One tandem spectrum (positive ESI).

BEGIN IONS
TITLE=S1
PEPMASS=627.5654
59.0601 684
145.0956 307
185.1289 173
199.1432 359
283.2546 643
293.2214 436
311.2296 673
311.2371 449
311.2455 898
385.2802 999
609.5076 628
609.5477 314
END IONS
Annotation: Ion formula probably C37H75N2O5+. This ion alone may not settle the call. RT = 7.9 min

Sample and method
Study design: Rats selectively bred for low (LCR) or high (HCR) running capacity were sampled at rest or after 10 minutes of exercise. Mitochondria isolated from gastrocnemius muscle were profiled by lipidomics-style LC-MS. The design compares exercise versus rest and the two lines.
Run type: pooled QC
Method: positive mode
Project: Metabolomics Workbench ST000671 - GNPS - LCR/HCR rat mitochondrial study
